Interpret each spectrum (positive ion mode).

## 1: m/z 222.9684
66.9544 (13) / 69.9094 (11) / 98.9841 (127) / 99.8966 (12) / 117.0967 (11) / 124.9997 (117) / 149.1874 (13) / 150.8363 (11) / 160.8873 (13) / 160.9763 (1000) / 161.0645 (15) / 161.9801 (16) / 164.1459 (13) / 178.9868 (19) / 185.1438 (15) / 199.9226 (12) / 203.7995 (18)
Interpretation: Best ion formula, uncertain: C4H10Cl2O4P+. Class: Organic phosphoric acids and derivatives. Possibly formed in the source. (p = 0.71). Retention 0.9 min.

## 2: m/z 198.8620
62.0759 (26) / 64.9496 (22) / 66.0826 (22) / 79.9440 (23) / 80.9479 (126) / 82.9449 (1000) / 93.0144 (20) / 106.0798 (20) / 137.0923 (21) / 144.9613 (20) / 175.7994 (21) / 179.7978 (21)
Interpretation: Reads as inorganic or metal-containing ion. (p = 0.65). Retention 1.4 min.

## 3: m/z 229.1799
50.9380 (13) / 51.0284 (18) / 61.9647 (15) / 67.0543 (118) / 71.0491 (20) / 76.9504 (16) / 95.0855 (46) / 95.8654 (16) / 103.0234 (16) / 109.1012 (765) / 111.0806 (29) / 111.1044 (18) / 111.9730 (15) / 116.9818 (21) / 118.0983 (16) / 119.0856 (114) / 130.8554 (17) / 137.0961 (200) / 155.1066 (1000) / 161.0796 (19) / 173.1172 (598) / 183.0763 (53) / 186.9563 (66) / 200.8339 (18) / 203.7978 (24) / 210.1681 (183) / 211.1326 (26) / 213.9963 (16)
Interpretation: C13H25O3+; most likely C13H24O3 as [M+H]+. No structure assigned. (p = 0.72). Retention 4.5 min.
Peak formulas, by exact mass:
  173.1172 C9H17O3+ loss of C4H8
  155.1066 C9H15O2+ loss of C4H10O
  119.0856 C9H11+
  109.1012 C8H13+
  95.0855 C7H11+
  67.0543 C5H7+

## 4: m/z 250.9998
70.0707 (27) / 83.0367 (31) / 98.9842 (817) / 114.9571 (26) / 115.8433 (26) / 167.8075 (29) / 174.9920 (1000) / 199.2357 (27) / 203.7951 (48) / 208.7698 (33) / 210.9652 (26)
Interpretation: Ranked ion formulas (unconfirmed): C5H8N4O4PS+, score 0.16. Retention 4.6 min.

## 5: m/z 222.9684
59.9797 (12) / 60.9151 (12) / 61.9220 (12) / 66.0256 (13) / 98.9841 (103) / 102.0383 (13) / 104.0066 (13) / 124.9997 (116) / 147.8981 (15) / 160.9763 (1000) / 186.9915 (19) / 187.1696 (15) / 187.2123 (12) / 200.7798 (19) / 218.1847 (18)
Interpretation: Best ion formula, uncertain: C4H10Cl2O4P+. Class: Organic phosphoric acids and derivatives. Possibly formed in the source. (p = 0.71). Retention 4.9 min.

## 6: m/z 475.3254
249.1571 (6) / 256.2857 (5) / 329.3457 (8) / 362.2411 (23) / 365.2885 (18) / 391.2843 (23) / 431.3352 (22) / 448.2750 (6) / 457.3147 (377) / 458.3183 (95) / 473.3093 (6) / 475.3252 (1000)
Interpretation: C24H44N4NaO4+; most likely C24H44N4O4 as [M+Na]+. No structure assigned. (p = 0.89). Retention 6.6 min.
Structure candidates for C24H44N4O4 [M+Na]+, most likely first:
  25% O=C1CCCCCNC(=O)CCCCCNC(=O)CCCCCNC(=O)CCCCCN1
  16% CC(C)CC1NC(=O)C(CC(C)C)NC(=O)C(CC(C)C)NC(=O)C(CC(C)C)NC1=O
  4% O=C1CCCCC(=O)NCCCCCCNC(=O)CCCCC(=O)NCCCCCCN1
  55% other
Peak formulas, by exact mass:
  475.3252 C24H44N4NaO4+ (precursor)
  457.3147 C24H42N4NaO3+ loss of H2O
  431.3352 C23H44N4NaO2+ loss of CO2
  365.2885 C18H38N4NaO2+
  362.2411 C18H33N3NaO3+

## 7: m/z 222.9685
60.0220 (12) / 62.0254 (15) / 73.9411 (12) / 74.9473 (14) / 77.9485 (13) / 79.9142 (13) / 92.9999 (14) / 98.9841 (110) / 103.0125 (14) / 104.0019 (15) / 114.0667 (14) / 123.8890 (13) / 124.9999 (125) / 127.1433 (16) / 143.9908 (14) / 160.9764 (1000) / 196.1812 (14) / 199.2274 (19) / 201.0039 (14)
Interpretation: Best ion formula, uncertain: C4H10Cl2O4P+. Class: Organic phosphoric acids and derivatives. Possibly formed in the source. (p = 0.71). Retention 8.4 min.

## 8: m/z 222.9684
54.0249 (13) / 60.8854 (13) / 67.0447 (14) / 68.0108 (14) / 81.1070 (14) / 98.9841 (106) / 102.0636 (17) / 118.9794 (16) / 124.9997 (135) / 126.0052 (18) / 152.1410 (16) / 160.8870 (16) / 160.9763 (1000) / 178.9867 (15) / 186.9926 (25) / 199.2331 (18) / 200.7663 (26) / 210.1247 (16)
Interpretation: Best ion formula, uncertain: C4H10Cl2O4P+. Class: Organic phosphoric acids and derivatives. Possibly formed in the source. (p = 0.71). Retention 9.4 min.

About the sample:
Instrument: LTQ Orbitrap
Run type: blank
Data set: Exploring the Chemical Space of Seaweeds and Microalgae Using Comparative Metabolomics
